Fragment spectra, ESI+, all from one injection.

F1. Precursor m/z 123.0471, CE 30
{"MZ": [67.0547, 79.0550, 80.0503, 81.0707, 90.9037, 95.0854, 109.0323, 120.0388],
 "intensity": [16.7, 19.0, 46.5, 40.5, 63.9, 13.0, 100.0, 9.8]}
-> Unassigned. Observed at 16.7 min.

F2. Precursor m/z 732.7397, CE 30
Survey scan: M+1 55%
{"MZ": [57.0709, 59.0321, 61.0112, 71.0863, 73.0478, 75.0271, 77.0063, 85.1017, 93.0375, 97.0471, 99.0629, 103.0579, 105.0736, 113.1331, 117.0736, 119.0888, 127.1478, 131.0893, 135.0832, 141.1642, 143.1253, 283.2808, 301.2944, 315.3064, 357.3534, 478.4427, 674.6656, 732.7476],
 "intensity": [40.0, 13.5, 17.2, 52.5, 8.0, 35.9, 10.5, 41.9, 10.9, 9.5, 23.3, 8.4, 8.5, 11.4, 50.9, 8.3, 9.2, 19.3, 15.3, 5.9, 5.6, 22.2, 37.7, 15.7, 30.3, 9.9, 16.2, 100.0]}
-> Formula candidates: C49H98NS+, score 0.18. By mass alone: 141.1642 C10H21+, 113.1331 C8H17+, 85.1017 C6H13+, 71.0863 C5H11+. Observed at 16.8 min.

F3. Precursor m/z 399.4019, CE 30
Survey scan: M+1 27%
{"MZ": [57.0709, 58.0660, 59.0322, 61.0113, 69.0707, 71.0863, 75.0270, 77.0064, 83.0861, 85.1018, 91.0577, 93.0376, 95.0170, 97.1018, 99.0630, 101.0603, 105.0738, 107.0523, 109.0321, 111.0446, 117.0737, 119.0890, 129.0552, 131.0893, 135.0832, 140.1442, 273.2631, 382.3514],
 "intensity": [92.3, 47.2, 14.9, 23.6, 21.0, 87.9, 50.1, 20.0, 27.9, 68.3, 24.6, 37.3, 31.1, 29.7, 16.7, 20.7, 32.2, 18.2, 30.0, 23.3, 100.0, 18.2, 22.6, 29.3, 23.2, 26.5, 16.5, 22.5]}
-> By mass alone: 140.1442 C9H18N+, 129.0552 C6H9O3+, 111.0446 C6H7O2+, 101.0603 C5H9O2+, 97.1018 C7H13+, 85.1018 C6H13+, 83.0861 C6H11+, 71.0863 C5H11+, 69.0707 C5H9+. Observed at 16.8 min.

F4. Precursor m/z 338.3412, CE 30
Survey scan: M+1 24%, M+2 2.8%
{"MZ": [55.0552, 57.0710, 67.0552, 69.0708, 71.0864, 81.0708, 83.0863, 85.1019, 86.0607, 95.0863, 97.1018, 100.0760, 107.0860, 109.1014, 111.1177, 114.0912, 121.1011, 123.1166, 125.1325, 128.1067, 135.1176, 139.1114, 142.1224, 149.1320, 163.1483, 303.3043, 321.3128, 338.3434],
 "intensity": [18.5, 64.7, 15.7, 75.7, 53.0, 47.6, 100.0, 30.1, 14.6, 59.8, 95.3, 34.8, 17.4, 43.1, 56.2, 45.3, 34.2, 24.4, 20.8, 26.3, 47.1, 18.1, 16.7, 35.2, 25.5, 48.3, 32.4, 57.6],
 "label": ["C4H7+", "C4H9+", "C5H7+", "C5H9+", "C5H11+", "C6H9+", "C6H11+", "C6H13+", "C4H8NO+", "C7H11+", "C7H13+", "C5H10NO+", "C8H11+", "C8H13+", "C8H15+", "C6H12NO+", "C9H13+", "C9H15+", "C9H17+", "C7H14NO+", "C10H15+", "C9H15O+", "C8H16NO+", "C11H17+", "C12H19+", "", "", "precursor"]}
-> Likely formula C22H43NO ([M+H]+, ion C22H44NO+). Class: Fatty Acyls. (p = 0.95). Observed at 16.8 min.

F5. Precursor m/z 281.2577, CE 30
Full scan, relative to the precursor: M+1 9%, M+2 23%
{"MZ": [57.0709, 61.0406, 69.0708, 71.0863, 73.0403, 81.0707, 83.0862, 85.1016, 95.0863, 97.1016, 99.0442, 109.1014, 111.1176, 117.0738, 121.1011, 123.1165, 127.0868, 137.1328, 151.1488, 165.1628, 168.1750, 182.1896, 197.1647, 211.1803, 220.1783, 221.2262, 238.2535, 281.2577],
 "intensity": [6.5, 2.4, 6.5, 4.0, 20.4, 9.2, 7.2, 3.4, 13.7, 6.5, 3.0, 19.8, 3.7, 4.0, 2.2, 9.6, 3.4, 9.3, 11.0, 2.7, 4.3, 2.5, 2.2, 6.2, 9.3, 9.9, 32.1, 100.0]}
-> Formula candidates: C17H33N2O+, score 0.45. Mass differences fit HNCO to 238.2535. By mass alone: 168.1750 C11H22N+, 151.1488 C11H19+, 137.1328 C10H17+, 127.0868 C6H11N2O+, 121.1011 C9H13+, 111.1176 C8H15+, 109.1014 C8H13+, 97.1016 C7H13+, 95.0863 C7H11+, 85.1016 C6H13+, 83.0862 C6H11+, 81.0707 C6H9+, 73.0403 C2H5N2O+, 71.0863 C5H11+. Observed at 16.8 min.

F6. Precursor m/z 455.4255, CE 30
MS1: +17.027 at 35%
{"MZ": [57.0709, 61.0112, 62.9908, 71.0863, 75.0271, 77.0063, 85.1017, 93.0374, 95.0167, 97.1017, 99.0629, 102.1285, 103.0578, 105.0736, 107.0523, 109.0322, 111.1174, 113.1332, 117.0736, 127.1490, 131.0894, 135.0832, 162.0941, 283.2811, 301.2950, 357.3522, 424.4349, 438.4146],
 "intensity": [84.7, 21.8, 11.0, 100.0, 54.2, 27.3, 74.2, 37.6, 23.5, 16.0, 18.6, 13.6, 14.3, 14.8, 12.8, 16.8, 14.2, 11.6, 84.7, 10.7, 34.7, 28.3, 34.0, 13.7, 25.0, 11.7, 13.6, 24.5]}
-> By mass alone: 127.1490 C9H19+, 113.1332 C8H17+, 111.1174 C8H15+, 102.1285 C6H16N+, 97.1017 C7H13+, 85.1017 C6H13+, 71.0863 C5H11+. Observed at 16.8 min.

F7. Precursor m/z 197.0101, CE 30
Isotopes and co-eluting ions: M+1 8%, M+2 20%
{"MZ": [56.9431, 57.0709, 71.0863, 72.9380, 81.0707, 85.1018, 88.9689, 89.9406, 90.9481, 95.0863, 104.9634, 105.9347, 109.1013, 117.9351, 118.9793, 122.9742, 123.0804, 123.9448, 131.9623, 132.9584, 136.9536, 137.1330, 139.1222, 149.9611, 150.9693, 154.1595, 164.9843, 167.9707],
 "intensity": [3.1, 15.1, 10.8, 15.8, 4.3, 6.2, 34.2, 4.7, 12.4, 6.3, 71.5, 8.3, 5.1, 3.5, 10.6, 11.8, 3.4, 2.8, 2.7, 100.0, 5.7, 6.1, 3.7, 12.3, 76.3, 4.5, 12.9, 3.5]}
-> Reads as inorganic or metal-containing ion. (p = 0.80). Observed at 16.8 min.

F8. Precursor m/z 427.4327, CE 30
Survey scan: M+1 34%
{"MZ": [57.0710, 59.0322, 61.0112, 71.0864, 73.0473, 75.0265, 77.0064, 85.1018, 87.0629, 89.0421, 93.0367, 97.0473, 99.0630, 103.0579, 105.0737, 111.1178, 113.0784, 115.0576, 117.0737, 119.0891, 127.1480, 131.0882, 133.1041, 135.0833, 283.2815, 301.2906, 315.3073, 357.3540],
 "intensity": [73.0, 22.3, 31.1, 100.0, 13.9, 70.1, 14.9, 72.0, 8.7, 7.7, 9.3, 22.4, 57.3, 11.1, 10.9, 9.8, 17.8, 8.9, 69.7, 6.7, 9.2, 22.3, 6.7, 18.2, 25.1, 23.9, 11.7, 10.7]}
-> By mass alone: 127.1480 C9H19+, 111.1178 C8H15+, 85.1018 C6H13+, 71.0864 C5H11+. Observed at 16.8 min.

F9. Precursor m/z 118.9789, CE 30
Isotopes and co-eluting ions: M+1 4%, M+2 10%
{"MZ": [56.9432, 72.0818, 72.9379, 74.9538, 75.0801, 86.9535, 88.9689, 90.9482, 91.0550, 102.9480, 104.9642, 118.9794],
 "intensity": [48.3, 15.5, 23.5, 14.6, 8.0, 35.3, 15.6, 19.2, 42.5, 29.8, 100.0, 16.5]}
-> Reads as inorganic or metal-containing ion. (p = 0.80). Observed at 16.9 min.

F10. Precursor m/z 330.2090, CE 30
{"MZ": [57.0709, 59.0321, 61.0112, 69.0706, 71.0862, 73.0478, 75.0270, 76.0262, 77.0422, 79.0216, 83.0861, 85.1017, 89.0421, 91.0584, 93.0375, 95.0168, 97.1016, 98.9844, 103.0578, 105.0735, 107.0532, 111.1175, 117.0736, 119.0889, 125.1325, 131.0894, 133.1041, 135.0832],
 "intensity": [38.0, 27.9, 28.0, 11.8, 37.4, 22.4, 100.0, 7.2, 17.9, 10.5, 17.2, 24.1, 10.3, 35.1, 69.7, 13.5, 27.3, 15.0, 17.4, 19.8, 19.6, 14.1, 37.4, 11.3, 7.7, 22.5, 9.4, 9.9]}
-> By mass alone: 125.1325 C9H17+, 111.1175 C8H15+, 97.1016 C7H13+, 85.1017 C6H13+, 83.0861 C6H11+, 71.0862 C5H11+, 69.0706 C5H9+. Observed at 16.9 min.

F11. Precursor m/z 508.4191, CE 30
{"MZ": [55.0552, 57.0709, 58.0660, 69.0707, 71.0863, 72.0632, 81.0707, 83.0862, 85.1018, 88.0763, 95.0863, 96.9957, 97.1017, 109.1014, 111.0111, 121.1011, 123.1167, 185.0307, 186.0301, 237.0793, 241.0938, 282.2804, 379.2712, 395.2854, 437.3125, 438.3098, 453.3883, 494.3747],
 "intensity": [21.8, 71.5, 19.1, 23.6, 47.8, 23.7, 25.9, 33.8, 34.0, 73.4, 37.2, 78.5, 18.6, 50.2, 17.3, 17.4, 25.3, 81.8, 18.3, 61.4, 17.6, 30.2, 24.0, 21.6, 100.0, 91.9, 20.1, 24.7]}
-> By mass alone: 123.1167 C9H15+, 121.1011 C9H13+, 109.1014 C8H13+, 97.1017 C7H13+, 95.0863 C7H11+, 88.0763 C4H10NO+, 85.1018 C6H13+, 83.0862 C6H11+, 81.0707 C6H9+, 71.0863 C5H11+, 69.0707 C5H9+. Observed at 16.9 min.

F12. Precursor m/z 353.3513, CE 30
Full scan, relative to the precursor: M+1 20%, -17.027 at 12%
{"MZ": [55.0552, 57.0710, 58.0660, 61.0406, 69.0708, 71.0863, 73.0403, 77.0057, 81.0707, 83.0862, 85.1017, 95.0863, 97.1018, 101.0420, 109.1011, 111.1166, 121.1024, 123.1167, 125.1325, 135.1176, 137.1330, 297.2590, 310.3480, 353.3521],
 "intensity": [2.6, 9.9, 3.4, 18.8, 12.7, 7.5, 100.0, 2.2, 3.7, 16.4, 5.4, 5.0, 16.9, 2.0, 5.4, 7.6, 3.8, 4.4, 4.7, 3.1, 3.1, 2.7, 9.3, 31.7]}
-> Formula candidates: C22H45N2O+, score 0.84. If right, neutral C22H44N2O, [M+H]+. Assuming C22H45N2O+: peaks explained: 310.3480 C21H44N+, 125.1325 C9H17+, 123.1167 C9H15+, 111.1166 C8H15+, 109.1011 C8H13+, 97.1018 C7H13+, 95.0863 C7H11+, 85.1017 C6H13+, 83.0862 C6H11+, 73.0403 C2H5N2O+, 71.0863 C5H11+, 69.0708 C5H9+, 57.0710 C4H9+. Observed at 16.9 min.

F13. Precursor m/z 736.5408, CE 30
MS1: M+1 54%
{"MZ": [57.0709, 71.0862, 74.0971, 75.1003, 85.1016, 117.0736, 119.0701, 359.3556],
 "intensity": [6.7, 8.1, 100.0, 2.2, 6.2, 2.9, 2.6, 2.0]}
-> By mass alone: 85.1016 C6H13+, 74.0971 C4H12N+, 71.0862 C5H11+. Observed at 16.9 min.

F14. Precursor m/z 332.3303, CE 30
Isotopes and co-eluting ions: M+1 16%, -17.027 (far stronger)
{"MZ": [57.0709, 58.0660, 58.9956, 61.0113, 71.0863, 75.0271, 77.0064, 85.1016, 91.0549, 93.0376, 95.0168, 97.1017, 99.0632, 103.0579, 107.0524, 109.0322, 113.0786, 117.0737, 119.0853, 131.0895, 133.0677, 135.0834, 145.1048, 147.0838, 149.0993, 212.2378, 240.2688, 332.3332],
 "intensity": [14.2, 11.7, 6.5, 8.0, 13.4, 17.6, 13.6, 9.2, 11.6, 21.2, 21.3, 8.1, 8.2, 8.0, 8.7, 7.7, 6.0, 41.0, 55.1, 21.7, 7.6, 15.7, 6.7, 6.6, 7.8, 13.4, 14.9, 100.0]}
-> Likely formula C23H42N ([M]+, ion C23H42N+). Observed at 16.9 min.

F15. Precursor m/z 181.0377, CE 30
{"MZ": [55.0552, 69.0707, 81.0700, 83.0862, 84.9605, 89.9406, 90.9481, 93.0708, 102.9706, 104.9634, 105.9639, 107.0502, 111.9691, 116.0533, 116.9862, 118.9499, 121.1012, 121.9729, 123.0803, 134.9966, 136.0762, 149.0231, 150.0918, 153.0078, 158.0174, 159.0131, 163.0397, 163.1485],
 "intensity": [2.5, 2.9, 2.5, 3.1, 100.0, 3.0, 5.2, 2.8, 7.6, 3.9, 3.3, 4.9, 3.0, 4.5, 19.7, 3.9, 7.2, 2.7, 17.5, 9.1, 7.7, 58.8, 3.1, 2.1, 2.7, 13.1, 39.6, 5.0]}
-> Reads as metal adduct ion. (p = 0.58). Observed at 16.9 min.

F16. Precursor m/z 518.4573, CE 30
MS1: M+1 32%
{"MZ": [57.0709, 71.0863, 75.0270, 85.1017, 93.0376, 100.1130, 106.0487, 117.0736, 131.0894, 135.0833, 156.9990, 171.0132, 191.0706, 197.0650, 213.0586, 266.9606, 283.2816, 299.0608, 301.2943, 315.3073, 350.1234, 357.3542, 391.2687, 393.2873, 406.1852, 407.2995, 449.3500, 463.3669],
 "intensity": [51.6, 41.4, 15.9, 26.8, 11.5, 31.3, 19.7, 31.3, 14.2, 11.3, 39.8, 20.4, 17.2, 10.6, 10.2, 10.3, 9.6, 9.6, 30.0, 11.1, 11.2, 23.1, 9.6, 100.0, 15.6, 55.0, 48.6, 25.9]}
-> By mass alone: 100.1130 C6H14N+, 85.1017 C6H13+, 71.0863 C5H11+. Observed at 17.0 min.

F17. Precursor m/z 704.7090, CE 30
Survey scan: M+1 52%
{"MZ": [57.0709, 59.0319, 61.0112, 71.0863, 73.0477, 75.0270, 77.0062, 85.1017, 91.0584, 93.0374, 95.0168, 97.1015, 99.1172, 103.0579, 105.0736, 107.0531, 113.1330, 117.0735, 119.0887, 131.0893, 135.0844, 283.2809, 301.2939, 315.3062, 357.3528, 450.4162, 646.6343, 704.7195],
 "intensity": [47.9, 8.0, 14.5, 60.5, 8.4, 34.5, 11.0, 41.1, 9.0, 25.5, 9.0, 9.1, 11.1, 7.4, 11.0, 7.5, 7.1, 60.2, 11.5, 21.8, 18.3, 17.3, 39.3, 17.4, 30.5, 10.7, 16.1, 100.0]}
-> By mass alone: 113.1330 C8H17+, 99.1172 C7H15+, 97.1015 C7H13+, 85.1017 C6H13+, 71.0863 C5H11+. Observed at 17.0 min.

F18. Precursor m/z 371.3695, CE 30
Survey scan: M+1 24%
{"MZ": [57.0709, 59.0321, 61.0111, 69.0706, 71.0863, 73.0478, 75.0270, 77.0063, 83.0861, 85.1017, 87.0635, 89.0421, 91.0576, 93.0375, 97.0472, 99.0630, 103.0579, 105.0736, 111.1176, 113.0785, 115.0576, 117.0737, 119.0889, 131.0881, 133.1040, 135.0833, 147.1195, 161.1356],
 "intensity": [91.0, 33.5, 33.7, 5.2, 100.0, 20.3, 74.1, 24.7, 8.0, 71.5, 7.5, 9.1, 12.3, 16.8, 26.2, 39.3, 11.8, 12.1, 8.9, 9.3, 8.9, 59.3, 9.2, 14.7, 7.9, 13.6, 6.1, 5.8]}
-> By mass alone: 111.1176 C8H15+, 85.1017 C6H13+, 83.0861 C6H11+, 71.0863 C5H11+, 69.0706 C5H9+. Observed at 17.0 min.

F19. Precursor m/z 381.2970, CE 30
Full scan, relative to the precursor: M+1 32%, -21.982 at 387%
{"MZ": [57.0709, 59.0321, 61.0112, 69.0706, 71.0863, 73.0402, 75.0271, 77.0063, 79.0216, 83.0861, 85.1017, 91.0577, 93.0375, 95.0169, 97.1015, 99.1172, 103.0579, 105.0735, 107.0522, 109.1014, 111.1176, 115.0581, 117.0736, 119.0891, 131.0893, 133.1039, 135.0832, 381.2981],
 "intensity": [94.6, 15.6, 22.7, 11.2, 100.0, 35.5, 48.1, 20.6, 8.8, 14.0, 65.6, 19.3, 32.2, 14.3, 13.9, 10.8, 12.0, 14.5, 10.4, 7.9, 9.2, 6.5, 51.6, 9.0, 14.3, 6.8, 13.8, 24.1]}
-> Composition C21H42NaO4+; not identified further. Another ion of the same compound would help confirm this. Observed at 17.0 min.

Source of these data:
Species: Homo sapiens
Mass spectrometer: Agilent 6545 QTOF
This injection: extract: 80% methanol; material: breast cancer cells; strain: MDA-MB-231; genotype: KDM2B knockdown (shKDM2B); chromatography: Reversed phase; Agilent InfityLab Poroshell 120 SB-C18 (100 x 2.1mm, 2.7um)
Study: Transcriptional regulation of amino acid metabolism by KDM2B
